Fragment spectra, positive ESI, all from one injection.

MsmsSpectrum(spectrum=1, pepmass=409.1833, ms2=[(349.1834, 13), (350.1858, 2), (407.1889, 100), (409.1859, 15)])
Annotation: Ion formula probably C16H34KO9+. This ion alone may not settle the call. Some main peaks are unassigned, so the spectrum may be mixed. Retention 2.5 min.

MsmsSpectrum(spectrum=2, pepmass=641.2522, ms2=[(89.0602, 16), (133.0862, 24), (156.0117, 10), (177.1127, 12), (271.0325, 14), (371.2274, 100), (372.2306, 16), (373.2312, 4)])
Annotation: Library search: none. No confident formula. By mass alone: 89.0602 C4H9O2+. Commonly read as 89.0602 (polyethylene glycol unit), though other structures fit. Retention 2.5 min.

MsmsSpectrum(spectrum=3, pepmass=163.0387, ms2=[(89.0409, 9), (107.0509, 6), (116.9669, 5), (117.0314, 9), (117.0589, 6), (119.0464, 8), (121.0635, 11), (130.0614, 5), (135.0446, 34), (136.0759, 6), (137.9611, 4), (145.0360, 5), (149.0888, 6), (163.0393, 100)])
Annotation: C9H7O3+; most likely C9H6O3 as [M+H]+. No structure assigned. Retention 2.2 min.

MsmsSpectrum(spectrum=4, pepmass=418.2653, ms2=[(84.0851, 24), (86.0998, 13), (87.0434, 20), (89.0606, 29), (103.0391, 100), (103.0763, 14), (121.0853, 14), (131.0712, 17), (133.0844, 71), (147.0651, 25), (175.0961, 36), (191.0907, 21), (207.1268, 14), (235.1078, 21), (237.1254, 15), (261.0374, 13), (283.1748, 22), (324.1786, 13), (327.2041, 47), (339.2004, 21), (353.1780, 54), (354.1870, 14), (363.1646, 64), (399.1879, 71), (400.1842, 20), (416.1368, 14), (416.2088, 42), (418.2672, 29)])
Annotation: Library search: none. No confident formula. By mass alone: 103.0391 C4H7O3+. Retention 2.5 min.

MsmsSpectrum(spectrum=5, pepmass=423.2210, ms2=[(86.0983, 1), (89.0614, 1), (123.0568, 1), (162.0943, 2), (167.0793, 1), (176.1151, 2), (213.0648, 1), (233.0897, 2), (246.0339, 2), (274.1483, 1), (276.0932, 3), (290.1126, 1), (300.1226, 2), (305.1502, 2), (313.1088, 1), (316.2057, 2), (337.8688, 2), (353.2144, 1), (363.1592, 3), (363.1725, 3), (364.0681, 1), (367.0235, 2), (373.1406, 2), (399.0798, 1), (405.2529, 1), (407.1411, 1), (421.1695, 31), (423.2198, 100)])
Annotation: Ion formula probably C26H32ClN2O+. A better scan would help confirm this. Retention 2.6 min.

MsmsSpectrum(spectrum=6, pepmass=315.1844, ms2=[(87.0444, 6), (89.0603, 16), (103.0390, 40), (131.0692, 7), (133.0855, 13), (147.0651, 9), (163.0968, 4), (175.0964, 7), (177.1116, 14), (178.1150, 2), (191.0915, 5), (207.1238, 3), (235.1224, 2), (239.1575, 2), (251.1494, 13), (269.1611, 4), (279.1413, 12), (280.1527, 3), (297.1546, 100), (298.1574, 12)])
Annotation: Probably not a sample metabolite as such: magnesium adduct ion, MgC15H31O3S+. Confidence 0.50. Retention 2.2 min.

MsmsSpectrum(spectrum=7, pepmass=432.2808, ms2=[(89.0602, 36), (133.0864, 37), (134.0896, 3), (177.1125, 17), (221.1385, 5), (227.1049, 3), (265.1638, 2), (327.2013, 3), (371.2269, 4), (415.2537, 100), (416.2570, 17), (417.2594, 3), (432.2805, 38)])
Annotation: Likely Nonaethylene glycol, OCCOCCOCCOCCOCCOCCOCCOCCOCCO (C18H38O10, [M+NH4]+). Confidence 0.87. Retention 2.6 min.
Peaks: 89.0602: C4H9O2+ (piece *CCOCCO); 221.1385: C10H21O5+ (piece *CCOCCOCCOCCOCCO); 415.2537: C18H39O10+; 432.2805: C18H42NO10+ precursor
Possible structures for C18H38O10 [M+NH4]+ (probability): Nonaethylene glycol, OCCOCCOCCOCCOCCOCCOCCOCCOCCO (87%); none of these (13%)

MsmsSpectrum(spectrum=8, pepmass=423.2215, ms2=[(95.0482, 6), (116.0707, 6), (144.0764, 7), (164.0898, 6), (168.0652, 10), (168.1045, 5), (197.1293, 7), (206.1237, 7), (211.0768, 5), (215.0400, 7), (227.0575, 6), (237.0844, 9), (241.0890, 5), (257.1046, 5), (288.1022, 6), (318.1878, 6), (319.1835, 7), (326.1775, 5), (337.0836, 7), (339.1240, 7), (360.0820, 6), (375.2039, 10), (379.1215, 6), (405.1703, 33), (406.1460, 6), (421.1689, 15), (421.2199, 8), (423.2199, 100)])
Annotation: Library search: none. No confident formula. By mass alone: 144.0764 C5H10N3O2+, 116.0707 C5H10NO2+. Retention 2.4 min.

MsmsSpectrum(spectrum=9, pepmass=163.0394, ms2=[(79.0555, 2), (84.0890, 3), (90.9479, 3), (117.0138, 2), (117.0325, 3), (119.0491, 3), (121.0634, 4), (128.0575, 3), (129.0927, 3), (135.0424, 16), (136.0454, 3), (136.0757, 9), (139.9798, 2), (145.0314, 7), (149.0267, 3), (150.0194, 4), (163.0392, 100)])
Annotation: The ion is C9H7O3+. Retention 2.2 min.

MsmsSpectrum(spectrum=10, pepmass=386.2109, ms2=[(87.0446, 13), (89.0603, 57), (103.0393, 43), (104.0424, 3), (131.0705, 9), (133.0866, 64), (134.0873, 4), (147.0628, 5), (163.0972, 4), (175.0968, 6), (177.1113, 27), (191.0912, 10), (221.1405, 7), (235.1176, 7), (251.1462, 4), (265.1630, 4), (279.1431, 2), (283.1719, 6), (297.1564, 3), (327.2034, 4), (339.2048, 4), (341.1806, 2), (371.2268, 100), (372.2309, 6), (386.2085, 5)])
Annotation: Probably not a sample metabolite as such: magnesium adduct ion, MgC13H34N2O9+. Confidence 0.74. Retention 2.5 min.

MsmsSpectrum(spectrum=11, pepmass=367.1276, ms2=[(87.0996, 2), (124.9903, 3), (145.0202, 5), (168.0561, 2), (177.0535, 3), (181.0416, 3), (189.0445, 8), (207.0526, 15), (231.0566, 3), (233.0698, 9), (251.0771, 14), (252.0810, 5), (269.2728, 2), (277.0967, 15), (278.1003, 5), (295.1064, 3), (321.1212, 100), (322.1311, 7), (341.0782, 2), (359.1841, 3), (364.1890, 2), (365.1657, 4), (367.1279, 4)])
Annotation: Ion formula probably C20H19N2O5+. A better scan would help confirm this. Retention 2.2 min.

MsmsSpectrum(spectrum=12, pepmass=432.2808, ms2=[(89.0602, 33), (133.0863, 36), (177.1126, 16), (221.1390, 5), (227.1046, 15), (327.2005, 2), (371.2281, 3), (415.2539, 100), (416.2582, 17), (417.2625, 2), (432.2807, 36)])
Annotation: Likely Nonaethylene glycol, OCCOCCOCCOCCOCCOCCOCCOCCOCCO (C18H38O10, [M+NH4]+). Confidence 0.87. Retention 2.6 min.
Peaks: 89.0602: C4H9O2+ (piece *CCOCCO); 221.1390: C10H21O5+ (piece *CCOCCOCCOCCOCCO); 415.2539: C18H39O10+; 432.2807: C18H42NO10+ precursor
Possible structures for C18H38O10 [M+NH4]+ (probability): Nonaethylene glycol, OCCOCCOCCOCCOCCOCCOCCOCCOCCO (87%); none of these (13%)

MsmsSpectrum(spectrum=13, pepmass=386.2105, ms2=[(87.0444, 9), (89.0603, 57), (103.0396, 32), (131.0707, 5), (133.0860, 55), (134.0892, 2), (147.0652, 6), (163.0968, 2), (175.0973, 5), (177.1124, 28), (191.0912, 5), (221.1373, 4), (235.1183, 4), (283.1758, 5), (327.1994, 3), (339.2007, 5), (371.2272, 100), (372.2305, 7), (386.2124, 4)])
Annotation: Probably not a sample metabolite as such: magnesium adduct ion, MgC13H34N2O9+. Confidence 0.74. Retention 2.5 min.

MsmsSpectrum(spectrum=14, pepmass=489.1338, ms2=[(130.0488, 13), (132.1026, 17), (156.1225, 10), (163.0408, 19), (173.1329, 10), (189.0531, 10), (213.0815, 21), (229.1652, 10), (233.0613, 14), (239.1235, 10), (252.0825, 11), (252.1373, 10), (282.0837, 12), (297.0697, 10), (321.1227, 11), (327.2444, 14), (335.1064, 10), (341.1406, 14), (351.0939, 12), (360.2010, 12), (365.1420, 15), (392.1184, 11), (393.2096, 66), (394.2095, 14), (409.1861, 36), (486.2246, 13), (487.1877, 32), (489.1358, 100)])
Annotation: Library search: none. No confident formula. By mass alone: 173.1329 C13H17+, 132.1026 C6H14NO2+. Retention 2.3 min.

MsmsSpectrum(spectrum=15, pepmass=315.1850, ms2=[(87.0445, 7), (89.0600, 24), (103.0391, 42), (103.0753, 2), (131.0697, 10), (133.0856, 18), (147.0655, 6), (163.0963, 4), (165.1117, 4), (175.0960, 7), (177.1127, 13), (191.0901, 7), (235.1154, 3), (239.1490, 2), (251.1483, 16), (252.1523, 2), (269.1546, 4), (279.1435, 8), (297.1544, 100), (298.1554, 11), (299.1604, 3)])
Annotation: Probably not a sample metabolite as such: magnesium adduct ion, MgC15H31O3S+. Confidence 0.50. Retention 2.2 min.

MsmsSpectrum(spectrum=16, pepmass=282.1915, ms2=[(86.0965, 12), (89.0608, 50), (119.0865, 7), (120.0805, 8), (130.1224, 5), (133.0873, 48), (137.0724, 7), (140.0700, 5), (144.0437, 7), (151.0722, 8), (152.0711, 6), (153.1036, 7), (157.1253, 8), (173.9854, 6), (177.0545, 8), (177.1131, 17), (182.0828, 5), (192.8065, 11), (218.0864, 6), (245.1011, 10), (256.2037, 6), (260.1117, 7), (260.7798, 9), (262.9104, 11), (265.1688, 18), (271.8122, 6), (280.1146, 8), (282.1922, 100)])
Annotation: Ion formula probably C12H28NO6+. A better scan would help confirm this. Retention 2.4 min.

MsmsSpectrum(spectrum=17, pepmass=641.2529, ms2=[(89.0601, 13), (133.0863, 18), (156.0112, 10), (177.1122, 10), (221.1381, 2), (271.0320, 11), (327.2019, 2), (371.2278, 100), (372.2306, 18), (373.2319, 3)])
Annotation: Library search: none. No confident formula. By mass alone: 89.0601 C4H9O2+. Retention 2.5 min.

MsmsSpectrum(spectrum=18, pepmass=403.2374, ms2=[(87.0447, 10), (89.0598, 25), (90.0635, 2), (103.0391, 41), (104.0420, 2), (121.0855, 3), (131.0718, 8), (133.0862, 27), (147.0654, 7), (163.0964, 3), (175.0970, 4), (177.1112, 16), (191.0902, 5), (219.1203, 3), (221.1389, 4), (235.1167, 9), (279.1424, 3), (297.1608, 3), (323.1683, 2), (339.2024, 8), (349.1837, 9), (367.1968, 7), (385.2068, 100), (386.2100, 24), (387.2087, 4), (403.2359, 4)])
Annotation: Probably not a sample metabolite as such: magnesium adduct ion, MgC14H36N4O6Na+. Confidence 0.73. Retention 2.5 min.

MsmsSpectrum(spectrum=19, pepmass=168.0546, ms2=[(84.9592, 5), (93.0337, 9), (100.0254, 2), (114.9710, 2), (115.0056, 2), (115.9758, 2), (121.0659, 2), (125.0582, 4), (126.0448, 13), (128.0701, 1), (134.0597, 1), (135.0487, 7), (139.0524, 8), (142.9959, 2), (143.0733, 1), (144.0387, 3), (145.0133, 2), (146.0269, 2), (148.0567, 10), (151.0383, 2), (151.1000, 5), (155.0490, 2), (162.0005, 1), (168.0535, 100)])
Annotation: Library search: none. No confident formula. Losses from the precursor: C2H2O to 126.0448. By mass alone: 93.0337 C6H5O+. Retention 2.2 min.

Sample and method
Organism: Homo sapiens
Instrument: maXis
Study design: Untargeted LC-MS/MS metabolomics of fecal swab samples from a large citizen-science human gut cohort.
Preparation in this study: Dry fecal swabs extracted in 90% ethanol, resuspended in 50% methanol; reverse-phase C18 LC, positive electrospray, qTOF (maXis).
Material: feces
Clinical group: healthy
Extract: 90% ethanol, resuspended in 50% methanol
Project: AmericanGut3K dataset
